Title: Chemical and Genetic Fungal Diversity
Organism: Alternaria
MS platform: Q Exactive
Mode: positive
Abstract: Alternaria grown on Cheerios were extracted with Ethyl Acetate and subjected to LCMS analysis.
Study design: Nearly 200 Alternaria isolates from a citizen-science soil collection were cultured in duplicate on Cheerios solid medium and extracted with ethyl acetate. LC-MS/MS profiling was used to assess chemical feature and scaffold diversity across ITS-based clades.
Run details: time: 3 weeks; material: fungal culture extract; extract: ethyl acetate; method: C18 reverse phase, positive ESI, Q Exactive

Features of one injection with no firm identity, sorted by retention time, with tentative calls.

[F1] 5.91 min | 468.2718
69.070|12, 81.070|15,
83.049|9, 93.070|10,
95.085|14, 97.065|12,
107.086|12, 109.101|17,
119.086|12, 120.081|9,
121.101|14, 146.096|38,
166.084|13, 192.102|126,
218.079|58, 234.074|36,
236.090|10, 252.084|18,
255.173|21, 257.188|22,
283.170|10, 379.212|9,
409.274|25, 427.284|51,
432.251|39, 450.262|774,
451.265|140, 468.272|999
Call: Mass differences fit H2O to 450.262. Likely formula C26H39NO5 ([M+Na]+, ion C26H39NNaO5+). (p = 0.85)

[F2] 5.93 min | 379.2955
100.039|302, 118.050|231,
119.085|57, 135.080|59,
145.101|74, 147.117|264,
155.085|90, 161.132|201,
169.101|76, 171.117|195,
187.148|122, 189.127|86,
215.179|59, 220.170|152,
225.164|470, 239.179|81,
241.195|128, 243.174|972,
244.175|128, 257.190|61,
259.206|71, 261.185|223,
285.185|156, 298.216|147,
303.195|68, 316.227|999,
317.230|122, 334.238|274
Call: Mass differences fit C2H7N to 334.238. Best ion formula, uncertain: C22H39N2O3+. This spectrum alone may not be enough to confirm it. (p = 0.62)

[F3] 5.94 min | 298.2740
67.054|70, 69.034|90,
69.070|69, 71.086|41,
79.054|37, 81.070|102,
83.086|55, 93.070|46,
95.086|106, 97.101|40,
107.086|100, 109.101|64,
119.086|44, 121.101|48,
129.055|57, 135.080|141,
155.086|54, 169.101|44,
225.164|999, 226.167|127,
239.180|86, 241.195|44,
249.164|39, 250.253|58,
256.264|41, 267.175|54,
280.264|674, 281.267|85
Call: Mass differences fit H2O to 280.264. Ion formula C18H36NO2+; adduct and structure open.

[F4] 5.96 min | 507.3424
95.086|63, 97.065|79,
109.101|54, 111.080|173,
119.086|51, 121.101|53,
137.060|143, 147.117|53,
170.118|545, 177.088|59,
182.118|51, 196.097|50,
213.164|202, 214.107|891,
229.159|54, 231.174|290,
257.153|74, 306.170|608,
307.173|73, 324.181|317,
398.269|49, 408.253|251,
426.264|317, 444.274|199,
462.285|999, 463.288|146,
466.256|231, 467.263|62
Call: Mass differences fit C2H7N to 462.285. Low-mass fragments fit 170.118 C9H16NO2+, 137.060 C8H9O2+, 111.080 C7H11O+. Ranked ion formulas (unconfirmed): C28H47N2O6+ 0.65. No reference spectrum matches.

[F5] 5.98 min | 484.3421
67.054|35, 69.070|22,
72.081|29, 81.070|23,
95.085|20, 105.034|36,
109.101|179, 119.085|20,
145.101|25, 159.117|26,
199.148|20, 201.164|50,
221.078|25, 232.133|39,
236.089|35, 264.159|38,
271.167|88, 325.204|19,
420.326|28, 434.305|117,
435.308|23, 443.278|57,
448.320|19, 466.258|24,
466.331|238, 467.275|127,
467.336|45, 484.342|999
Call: Mass differences fit H2O to 466.331, CH2O2 + H2O to 420.326. Likely formula C30H45NO4 ([M+H]+, ion C30H46NO4+). (p = 0.76)

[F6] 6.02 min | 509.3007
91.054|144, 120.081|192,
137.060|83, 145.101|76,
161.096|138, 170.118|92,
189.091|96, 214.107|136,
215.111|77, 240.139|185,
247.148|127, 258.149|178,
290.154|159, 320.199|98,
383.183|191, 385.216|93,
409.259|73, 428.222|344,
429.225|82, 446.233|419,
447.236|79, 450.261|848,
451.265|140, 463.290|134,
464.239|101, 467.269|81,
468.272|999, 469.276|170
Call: Low-mass fragments fit 170.118 C9H16NO2+, 120.081 C8H10N+, 91.054 C7H7+. Possible markers: 120.081 (phenylalanine immonium). No confident formula. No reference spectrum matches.

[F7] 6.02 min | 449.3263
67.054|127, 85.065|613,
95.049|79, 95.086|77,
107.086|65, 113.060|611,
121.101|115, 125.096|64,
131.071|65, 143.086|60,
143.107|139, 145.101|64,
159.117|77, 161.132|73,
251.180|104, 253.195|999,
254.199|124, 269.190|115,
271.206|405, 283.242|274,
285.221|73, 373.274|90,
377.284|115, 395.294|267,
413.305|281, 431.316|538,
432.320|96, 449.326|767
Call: Mass differences fit H2O to 431.316, 2 H2O to 413.305, 3 H2O to 395.294. Best ion formula, uncertain: C27H45O5+. (p = 0.59)

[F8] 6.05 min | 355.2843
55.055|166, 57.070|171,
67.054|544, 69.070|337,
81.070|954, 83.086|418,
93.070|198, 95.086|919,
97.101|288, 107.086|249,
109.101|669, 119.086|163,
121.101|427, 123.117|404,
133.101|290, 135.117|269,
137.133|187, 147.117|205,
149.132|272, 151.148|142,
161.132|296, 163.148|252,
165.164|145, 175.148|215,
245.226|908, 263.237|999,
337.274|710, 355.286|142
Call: Mass differences fit H2O to 337.274. Likely formula C21H38O4 ([M+H]+, ion C21H39O4+). (p = 0.97)

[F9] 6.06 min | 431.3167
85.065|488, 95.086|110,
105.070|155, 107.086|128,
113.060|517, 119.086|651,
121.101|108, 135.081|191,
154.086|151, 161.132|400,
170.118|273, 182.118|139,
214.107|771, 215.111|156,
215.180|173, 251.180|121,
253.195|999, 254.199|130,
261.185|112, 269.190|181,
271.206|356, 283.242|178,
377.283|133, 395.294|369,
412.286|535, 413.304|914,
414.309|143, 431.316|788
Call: Likely formula C27H42O4 ([M+H]+, ion C27H43O4+). (p = 0.80)

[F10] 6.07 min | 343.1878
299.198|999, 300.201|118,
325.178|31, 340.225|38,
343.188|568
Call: Mass differences fit CO2 to 299.198. Likely formula C19H28O4 ([M+Na]+, ion C19H28NaO4+). (p = 0.78)

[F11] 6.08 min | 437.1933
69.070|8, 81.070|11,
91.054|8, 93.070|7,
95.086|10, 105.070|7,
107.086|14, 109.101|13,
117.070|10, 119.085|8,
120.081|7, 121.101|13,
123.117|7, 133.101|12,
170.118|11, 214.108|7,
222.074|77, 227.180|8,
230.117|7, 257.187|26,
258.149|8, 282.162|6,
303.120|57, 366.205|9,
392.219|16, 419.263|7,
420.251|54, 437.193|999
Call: Ion formula C24H30NaO6+; adduct and structure open. Another ion of the same compound would help confirm this. (p = 0.95)

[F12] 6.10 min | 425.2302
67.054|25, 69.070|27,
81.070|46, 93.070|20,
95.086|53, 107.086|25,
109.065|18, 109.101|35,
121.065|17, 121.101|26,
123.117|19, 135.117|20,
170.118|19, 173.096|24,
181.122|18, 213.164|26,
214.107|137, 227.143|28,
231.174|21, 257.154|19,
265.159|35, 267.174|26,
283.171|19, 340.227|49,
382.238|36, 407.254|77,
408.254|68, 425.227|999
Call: Low-mass fragments fit 109.101 C8H13+, 95.086 C7H11+, 81.070 C6H9+. No confident formula. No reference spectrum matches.

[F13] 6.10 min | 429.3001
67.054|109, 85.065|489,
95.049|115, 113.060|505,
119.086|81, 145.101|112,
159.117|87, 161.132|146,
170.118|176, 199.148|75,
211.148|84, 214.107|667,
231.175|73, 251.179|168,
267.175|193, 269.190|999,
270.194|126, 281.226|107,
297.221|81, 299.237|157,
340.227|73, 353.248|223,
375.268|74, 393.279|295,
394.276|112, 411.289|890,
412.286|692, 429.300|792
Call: Mass differences fit H2O to 411.289, 2 H2O to 393.279. Likely formula C27H40O4 ([M+H]+, ion C27H41O4+). (p = 0.80)

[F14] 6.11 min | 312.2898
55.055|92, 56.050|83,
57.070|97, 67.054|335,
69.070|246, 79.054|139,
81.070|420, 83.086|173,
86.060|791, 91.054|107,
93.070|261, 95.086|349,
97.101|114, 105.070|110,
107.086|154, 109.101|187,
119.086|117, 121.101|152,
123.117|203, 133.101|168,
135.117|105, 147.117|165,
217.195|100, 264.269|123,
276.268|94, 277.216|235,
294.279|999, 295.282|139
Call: Mass differences fit H2O to 294.279. A weak lead: SPB 19:2;O2, C19H37NO2, [M+H]+. (p = 0.87)

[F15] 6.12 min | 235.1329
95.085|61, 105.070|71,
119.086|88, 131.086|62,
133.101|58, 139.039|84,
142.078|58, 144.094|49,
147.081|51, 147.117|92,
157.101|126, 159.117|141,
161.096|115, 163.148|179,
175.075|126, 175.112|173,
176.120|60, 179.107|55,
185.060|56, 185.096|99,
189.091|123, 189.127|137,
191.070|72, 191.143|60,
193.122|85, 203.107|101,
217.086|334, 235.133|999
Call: Mass differences fit CH4O to 203.107, CH2O2 to 189.127, C2H6O to 189.091, C2H4O2 to 175.112. Ion formula C14H19O3+; adduct and structure open. (p = 0.99).
Ranked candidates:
CC=C(C)C=C(C)c1oc(=O)cc(OC)c1C as [M+H]+, p=21%
4-methoxy-5-methyl-6-(3-methylhexa-1,3-dienyl)pyran-2-one, CCC=C(C)C=Cc1oc(=O)cc(OC)c1C as [M+H]+, p=11%
Phomenin B, CC=C(C)C=C(C)c1cc(OC)c(C)c(=O)o1 as [M+H]+, p=7%
CC=C(C)C(O)C(C)c1cc(OC)c(C)c(=O)o1 as [M+H-H2O]+, p=3%
not listed, p=58%

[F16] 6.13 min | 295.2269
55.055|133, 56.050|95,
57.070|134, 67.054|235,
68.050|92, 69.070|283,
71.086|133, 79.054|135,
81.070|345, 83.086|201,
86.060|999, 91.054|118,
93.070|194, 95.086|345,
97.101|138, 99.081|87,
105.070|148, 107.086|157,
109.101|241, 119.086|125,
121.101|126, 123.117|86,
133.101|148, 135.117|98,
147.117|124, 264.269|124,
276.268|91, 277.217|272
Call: Mass differences fit H2O to 277.217. Ion formula C18H31O3+; adduct and structure open. (p = 1.00)

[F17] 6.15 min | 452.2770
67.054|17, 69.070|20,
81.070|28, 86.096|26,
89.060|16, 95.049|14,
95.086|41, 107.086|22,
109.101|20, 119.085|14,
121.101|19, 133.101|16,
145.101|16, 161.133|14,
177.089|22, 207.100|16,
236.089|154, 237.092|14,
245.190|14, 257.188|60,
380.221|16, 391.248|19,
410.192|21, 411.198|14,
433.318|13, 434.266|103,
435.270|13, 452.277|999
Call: Mass differences fit H2O to 434.266. Likely Antibiotic PF 1052, CCC(C)C1C(=O)C(=C(O)C2C3C(C)CC(C)CC3C=CC2C2(C)OC2C)C(=O)N1C or a close isomer (C26H39NO4, [M+Na]+). (p = 0.79).
Ranked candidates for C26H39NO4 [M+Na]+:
Antibiotic PF 1052, CCC(C)C1C(=O)C(=C(O)C2C3C(C)CC(C)CC3C=CC2C2(C)OC2C)C(=O)N1C, p=40%
C=C(C(C)O)C1C=CC2CC(C)CC(C)C2C1C(O)=C1C(=O)C(C(C)CC)N(C)C1=O, p=4%
Myceliothermophin F, CC=C(C)C1C(C)=CC2(C)CC(C)(O)CCC2C1C(=O)C1=CC(O)(CC(C)C)NC1=O, p=3%
not listed, p=53%

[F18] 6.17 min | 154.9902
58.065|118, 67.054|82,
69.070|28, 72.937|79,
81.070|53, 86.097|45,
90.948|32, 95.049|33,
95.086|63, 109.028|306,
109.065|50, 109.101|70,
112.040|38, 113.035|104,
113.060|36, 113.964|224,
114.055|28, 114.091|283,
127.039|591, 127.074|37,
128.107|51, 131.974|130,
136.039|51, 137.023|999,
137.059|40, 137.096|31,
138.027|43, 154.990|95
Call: Reads as iron adduct ion (FeC4H7N2O+). A better scan would help confirm this. (p = 0.91)

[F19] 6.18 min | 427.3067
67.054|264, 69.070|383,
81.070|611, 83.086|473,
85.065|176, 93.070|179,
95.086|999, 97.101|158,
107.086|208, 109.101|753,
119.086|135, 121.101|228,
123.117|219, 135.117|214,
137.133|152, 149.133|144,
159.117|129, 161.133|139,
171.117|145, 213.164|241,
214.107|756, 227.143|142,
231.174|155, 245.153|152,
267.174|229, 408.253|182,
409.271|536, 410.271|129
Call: Likely formula C24H42O6 ([M+H]+, ion C24H43O6+). (p = 0.79)
